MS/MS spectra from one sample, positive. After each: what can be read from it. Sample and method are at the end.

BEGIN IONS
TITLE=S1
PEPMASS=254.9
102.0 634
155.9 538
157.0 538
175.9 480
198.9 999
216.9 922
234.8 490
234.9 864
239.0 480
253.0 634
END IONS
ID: Reads as inorganic or metal-containing ion. (p = 0.65). It comes off at 13.8 min.

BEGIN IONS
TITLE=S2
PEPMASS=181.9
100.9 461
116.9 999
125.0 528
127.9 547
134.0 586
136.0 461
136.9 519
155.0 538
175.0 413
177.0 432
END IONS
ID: Reads as inorganic or metal-containing ion. (p = 0.65). It comes off at 13.8 min.

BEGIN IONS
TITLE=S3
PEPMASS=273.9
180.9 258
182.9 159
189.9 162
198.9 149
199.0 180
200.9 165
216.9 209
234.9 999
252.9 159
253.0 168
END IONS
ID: Reads as inorganic or metal-containing ion. (p = 0.65). It comes off at 13.7 min.

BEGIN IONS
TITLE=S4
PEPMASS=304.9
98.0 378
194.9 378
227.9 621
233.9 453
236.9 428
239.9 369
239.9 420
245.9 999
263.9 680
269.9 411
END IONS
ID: Reads as inorganic or metal-containing ion. (p = 0.65). It comes off at 13.9 min.

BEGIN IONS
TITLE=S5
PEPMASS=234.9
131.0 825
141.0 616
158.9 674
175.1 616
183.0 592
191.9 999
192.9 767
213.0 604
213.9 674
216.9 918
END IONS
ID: Reads as inorganic or metal-containing ion. (p = 0.65). It comes off at 13.9 min.

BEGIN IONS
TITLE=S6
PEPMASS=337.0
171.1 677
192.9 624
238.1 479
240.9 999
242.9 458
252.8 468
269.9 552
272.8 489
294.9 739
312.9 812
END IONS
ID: Reads as inorganic or metal-containing ion. (p = 0.65). It comes off at 13.7 min.

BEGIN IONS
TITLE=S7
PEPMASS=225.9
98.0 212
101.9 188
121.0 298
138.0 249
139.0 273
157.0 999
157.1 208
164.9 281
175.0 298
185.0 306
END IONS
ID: Reads as inorganic or metal-containing ion. (p = 0.65). It comes off at 13.5 min.

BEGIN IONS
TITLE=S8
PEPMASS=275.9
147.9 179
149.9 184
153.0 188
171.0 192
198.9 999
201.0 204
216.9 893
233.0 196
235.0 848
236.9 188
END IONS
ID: Reads as inorganic or metal-containing ion. (p = 0.65). It comes off at 13.6 min.

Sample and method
Source given for the study: Bryozoans and Tunicates
Instrument: maXis
Preparation in this study: Extracted with ethyl acetate and methanol; UPLC-MS/MS on a Bruker maXis qTOF.
Study design: Benthic interaction samples (mostly bryozoans and tunicates) were collected from ARMS plates in Moorea.
Extract: ethyl acetate and methanol
Setting: ARMS plates, Moorea, Pacific Ocean
Method: UPLC-MS/MS qTOF maXis
Project: Moorea Interactions 2014 UPLC-MS/MS qTOF Maxis
Tags: Test complete submission
Accession: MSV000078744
